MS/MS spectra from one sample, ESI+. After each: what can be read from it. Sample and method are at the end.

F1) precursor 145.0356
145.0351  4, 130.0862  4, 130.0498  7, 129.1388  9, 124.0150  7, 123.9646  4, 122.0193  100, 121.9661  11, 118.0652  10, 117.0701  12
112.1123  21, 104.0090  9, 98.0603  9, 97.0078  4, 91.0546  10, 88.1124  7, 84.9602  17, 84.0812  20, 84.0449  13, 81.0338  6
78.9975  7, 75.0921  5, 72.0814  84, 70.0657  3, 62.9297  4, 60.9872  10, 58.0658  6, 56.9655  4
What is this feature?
By mass alone: 84.0449 C4H6NO+, 81.0338 C5H5O+. Formula: undetermined. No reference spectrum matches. Observed at 2.1 min.

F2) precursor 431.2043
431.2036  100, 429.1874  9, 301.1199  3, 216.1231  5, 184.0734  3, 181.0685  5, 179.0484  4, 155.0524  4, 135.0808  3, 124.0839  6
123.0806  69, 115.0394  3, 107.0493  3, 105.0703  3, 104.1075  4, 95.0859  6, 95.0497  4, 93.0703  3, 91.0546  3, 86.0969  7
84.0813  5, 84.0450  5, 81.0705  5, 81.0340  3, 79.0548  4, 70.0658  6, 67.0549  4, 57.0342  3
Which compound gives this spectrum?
By mass alone: 104.1075 C5H14NO+, 95.0859 C7H11+, 95.0497 C6H7O+, 86.0969 C5H12N+, 84.0813 C5H10N+, 84.0450 C4H6NO+, 81.0705 C6H9+, 81.0340 C5H5O+, 79.0548 C6H7+, 70.0658 C4H8N+, 67.0549 C5H7+. Formula: undetermined. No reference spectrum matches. Observed at 2.3 min.

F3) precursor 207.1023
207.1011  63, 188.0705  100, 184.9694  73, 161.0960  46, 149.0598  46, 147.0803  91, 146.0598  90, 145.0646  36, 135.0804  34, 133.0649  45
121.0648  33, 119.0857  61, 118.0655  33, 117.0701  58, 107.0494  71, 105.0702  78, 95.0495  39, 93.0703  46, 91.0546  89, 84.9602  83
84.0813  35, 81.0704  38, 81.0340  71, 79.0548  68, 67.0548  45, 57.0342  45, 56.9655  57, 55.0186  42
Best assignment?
By mass alone: 119.0857 C9H11+, 117.0701 C9H9+, 107.0494 C7H7O+, 105.0702 C8H9+, 95.0495 C6H7O+, 93.0703 C7H9+, 91.0546 C7H7+, 84.0813 C5H10N+, 81.0704 C6H9+, 81.0340 C5H5O+, 79.0548 C6H7+, 67.0548 C5H7+, 57.0342 C3H5O+, 55.0186 C3H3O+. Formula: undetermined. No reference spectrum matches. Observed at 2.1 min.

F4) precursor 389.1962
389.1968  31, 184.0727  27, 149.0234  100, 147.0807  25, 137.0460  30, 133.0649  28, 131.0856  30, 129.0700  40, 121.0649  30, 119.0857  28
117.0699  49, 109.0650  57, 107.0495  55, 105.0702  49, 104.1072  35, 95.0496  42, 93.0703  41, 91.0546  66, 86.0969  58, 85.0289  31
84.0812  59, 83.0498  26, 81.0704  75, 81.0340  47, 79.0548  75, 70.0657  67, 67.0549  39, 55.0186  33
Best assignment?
By mass alone: 131.0856 C10H11+, 129.0700 C10H9+, 119.0857 C9H11+, 117.0699 C9H9+, 109.0650 C7H9O+, 107.0495 C7H7O+, 105.0702 C8H9+, 104.1072 C5H14NO+, 95.0496 C6H7O+, 93.0703 C7H9+, 91.0546 C7H7+, 86.0969 C5H12N+, 85.0289 C4H5O2+, 84.0812 C5H10N+, 83.0498 C5H7O+, 81.0704 C6H9+, 81.0340 C5H5O+, 79.0548 C6H7+, 70.0657 C4H8N+, 67.0549 C5H7+, 55.0186 C3H3O+. Formula: undetermined. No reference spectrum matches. Observed at 2.3 min.

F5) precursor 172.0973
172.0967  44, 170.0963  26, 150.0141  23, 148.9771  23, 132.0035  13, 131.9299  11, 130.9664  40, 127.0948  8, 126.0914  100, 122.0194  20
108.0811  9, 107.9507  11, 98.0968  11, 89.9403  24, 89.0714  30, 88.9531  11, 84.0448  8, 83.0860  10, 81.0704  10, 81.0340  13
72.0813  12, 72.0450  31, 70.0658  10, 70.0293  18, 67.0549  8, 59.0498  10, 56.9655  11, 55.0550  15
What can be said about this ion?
Tentative composition C8H14NO3+. Observed at 2.1 min.

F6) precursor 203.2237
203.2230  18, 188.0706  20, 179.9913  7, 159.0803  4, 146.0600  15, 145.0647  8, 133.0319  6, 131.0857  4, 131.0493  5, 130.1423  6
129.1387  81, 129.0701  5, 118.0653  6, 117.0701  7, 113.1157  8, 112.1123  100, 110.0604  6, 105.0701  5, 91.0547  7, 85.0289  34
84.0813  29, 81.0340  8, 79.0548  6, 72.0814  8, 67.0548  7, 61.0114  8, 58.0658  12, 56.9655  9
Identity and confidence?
The ion is C10H27N4+. Much of the strong signal is not assigned to this ion. Observed at 2.1 min.

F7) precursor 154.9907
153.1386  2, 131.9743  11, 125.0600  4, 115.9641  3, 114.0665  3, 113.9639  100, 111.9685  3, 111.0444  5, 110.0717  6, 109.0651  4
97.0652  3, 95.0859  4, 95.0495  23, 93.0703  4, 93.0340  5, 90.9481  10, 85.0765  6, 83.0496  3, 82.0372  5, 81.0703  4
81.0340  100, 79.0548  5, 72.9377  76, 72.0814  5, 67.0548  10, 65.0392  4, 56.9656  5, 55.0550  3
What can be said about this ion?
Likely iron adduct ion: FeC4H7N2O+. A better scan would help confirm this. Confidence 0.92. Observed at 2.2 min.

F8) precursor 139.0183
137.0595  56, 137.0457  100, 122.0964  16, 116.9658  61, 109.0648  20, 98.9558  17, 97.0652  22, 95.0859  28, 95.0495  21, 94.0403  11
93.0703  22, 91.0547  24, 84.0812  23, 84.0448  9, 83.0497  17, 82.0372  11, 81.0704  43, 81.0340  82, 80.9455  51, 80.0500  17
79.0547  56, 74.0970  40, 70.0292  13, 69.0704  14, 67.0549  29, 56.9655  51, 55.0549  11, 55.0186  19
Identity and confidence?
Likely inorganic or metal-containing ion. A better scan would help confirm this. Confidence 0.78. Observed at 2.2 min.

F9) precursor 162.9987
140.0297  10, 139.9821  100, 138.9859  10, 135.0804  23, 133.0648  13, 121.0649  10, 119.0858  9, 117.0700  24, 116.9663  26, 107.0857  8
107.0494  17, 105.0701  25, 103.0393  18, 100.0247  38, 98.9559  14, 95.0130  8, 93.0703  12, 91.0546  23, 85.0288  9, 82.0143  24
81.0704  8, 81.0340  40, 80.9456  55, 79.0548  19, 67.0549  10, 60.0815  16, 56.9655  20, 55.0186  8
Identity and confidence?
Likely inorganic or metal-containing ion. A better scan would help confirm this. Confidence 0.76. Observed at 2.2 min.

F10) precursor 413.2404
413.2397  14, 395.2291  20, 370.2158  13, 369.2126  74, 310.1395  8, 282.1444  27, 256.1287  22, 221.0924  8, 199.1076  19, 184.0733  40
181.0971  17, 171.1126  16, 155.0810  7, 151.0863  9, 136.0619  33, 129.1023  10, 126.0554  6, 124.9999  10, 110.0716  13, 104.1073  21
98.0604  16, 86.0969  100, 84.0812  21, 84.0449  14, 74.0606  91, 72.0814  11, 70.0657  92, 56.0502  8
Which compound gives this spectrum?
By mass alone: 126.0554 C6H8NO2+, 110.0716 C5H8N3+, 104.1073 C5H14NO+, 98.0604 C5H8NO+, 86.0969 C5H12N+, 84.0812 C5H10N+, 84.0449 C4H6NO+, 74.0606 C3H8NO+, 72.0814 C4H10N+, 70.0657 C4H8N+, 56.0502 C3H6N+. Formula: undetermined. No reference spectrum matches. Observed at 2.2 min.

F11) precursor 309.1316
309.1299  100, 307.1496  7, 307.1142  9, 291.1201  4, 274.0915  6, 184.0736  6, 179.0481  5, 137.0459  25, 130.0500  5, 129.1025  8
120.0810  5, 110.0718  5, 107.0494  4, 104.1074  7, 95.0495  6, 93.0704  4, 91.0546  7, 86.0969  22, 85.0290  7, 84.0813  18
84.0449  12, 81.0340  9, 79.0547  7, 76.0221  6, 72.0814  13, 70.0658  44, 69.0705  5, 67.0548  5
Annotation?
By mass alone: 130.0500 C5H8NO3+, 120.0810 C8H10N+, 107.0494 C7H7O+, 104.1074 C5H14NO+, 95.0495 C6H7O+, 93.0704 C7H9+, 91.0546 C7H7+, 86.0969 C5H12N+, 85.0290 C4H5O2+, 84.0813 C5H10N+, 84.0449 C4H6NO+, 81.0340 C5H5O+, 79.0547 C6H7+, 72.0814 C4H10N+, 70.0658 C4H8N+, 69.0705 C5H9+, 67.0548 C5H7+. Formula: undetermined. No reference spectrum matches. Observed at 2.2 min.

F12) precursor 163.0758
163.0752  40 <C10H11O2+ precursor>, 145.0647  12 <C10H9O+>, 140.0298  15, 139.9821  100, 135.0805  30 <C9H11O+>, 133.0649  19 <C9H9O+>, 121.0649  16 <C8H9O+>, 119.0856  11 <C9H11+>, 117.0700  46 <C9H9+>, 116.9663  23
107.0857  11 <C8H11+>, 107.0493  20 <C7H7O+>, 105.0702  29 <C8H9+>, 103.0393  19, 100.0246  40, 98.9559  17, 95.0495  11 <C6H7O+>, 95.0131  15 <C5H3O2+>, 93.0702  20 <C7H9+>, 91.0546  33 <C7H7+>
85.0288  10 <C4H5O2+>, 82.0142  29, 81.0340  40 <C5H5O+>, 80.9455  58, 79.0548  24 <C6H7+>, 67.0549  14 <C5H7+>, 60.0815  16, 56.9655  17
Annotation?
The ion is C10H11O2+. Confidence 1.00. Observed at 2.2 min.

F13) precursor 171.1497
171.1491  78 <C9H19N2O+ precursor>, 155.1065  20, 150.0142  34, 148.9769  41, 130.9664  55, 129.0701  22, 128.9508  39, 126.0914  71 <C7H12NO+>, 125.0962  24 <C8H13O+>, 122.0193  33
111.0807  20 <C7H11O+>, 111.0443  24, 109.1014  100 <C8H13+>, 107.9507  22, 107.0858  32 <C8H11+>, 93.0577  32 <C6H7N+•>, 92.0497  27 <C6H6N+>, 89.9403  31, 89.0714  71 <C3H9N2O+>, 83.0860  45 <C6H11+>
81.0704  41 <C6H9+>, 81.0340  28 <C5H5O+>, 79.0548  42 <C6H7+>, 72.0450  75 <C3H6NO+>, 69.0705  21 <C5H9+>, 67.0549  98 <C5H7+>, 56.9655  37, 55.0550  50 <C4H7+>
What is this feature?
Ion C9H19N2O+, likely [M+H]+ of C9H18N2O; structure open. A better scan would help confirm this. Confidence 0.82. Observed at 2.2 min.
Chance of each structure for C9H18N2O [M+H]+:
- 0.12 3-Cyclohexyl-1,1-dimethylurea, CN(C)C(=O)NC1CCCCC1
- 0.88 not listed

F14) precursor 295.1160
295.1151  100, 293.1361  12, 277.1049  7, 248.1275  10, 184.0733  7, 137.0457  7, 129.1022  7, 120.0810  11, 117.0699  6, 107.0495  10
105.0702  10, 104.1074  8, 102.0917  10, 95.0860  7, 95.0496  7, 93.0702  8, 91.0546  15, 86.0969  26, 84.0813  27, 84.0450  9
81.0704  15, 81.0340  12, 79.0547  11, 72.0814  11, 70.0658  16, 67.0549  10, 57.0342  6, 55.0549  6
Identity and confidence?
By mass alone: 120.0810 C8H10N+, 117.0699 C9H9+, 107.0495 C7H7O+, 105.0702 C8H9+, 104.1074 C5H14NO+, 102.0917 C5H12NO+, 95.0860 C7H11+, 95.0496 C6H7O+, 93.0702 C7H9+, 91.0546 C7H7+, 86.0969 C5H12N+, 84.0813 C5H10N+, 84.0450 C4H6NO+, 81.0704 C6H9+, 81.0340 C5H5O+, 79.0547 C6H7+, 72.0814 C4H10N+, 70.0658 C4H8N+, 67.0549 C5H7+, 57.0342 C3H5O+, 55.0549 C4H7+. Formula: undetermined. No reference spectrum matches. Observed at 2.2 min.

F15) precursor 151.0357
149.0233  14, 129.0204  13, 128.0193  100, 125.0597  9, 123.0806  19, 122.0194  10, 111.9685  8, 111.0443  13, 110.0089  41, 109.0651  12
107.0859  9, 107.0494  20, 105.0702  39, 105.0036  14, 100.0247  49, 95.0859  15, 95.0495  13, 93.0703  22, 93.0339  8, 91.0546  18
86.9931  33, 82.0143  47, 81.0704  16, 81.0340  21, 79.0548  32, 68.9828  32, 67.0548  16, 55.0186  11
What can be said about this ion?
Likely magnesium adduct ion: MgC5H7N2O2+. A better scan would help confirm this. Confidence 0.75. Observed at 2.2 min.

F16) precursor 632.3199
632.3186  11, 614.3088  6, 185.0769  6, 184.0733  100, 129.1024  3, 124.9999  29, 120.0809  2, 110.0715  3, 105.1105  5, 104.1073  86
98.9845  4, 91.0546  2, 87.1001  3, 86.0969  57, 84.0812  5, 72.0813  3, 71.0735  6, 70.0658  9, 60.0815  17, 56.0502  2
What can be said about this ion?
By mass alone: 104.1073 C5H14NO+, 86.0969 C5H12N+, 70.0658 C4H8N+, 60.0815 C3H10N+. Formula: undetermined. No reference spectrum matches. Observed at 2.3 min.

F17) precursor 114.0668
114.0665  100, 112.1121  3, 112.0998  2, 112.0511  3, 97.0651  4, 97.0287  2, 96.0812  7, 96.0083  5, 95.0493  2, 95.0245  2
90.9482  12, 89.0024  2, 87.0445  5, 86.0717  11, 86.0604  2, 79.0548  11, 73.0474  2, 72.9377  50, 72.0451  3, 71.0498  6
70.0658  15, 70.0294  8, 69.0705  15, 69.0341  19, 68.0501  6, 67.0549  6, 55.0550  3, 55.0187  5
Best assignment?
Neutral losses: CO to 86.0717. By mass alone: 97.0651 C6H9O+, 87.0445 C4H7O2+, 72.0451 C3H6NO+, 71.0498 C4H7O+, 70.0658 C4H8N+, 70.0294 C3H4NO+, 69.0705 C5H9+, 69.0341 C4H5O+, 68.0501 C4H6N+, 67.0549 C5H7+, 55.0550 C4H7+, 55.0187 C3H3O+. Formula: undetermined. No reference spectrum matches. Observed at 2.2 min.

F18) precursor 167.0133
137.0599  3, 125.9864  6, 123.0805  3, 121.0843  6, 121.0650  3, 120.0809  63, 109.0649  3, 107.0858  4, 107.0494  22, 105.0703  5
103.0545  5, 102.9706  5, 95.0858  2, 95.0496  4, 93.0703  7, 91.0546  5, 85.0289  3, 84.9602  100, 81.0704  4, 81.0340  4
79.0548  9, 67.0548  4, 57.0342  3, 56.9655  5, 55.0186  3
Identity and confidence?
Formula: undetermined. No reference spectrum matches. Observed at 2.2 min.

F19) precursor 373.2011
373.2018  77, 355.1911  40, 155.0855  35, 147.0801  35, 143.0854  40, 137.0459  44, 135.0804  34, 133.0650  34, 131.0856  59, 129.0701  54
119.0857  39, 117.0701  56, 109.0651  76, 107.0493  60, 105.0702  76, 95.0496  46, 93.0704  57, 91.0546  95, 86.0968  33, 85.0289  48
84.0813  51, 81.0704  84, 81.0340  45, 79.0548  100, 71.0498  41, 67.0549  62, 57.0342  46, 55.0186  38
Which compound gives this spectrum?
Neutral losses: H2O to 355.1911. By mass alone: 155.0855 C12H11+, 143.0854 C11H11+, 131.0856 C10H11+, 129.0701 C10H9+, 119.0857 C9H11+, 117.0701 C9H9+, 109.0651 C7H9O+, 105.0702 C8H9+, 95.0496 C6H7O+, 93.0704 C7H9+, 91.0546 C7H7+, 86.0968 C5H12N+, 85.0289 C4H5O2+, 84.0813 C5H10N+, 81.0704 C6H9+, 81.0340 C5H5O+, 79.0548 C6H7+, 71.0498 C4H7O+, 67.0549 C5H7+, 57.0342 C3H5O+, 55.0186 C3H3O+. Candidate ion formulas, none certain: C23H25N4O+, score 0.09. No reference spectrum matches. Observed at 2.3 min.

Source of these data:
Organism: Mus musculus
Acquired on: Q Exactive
Study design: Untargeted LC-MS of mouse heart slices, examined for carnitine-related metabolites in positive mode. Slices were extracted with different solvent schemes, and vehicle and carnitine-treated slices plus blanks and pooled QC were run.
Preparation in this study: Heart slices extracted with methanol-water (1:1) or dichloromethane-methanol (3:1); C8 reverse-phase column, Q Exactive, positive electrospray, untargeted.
Extract: methanol-water (1:1)
Material: heart slices
Method: C8 column, positive mode, Q Exactive
Latitude and longitude as deposited: 35.19 N, 97.44 W
Data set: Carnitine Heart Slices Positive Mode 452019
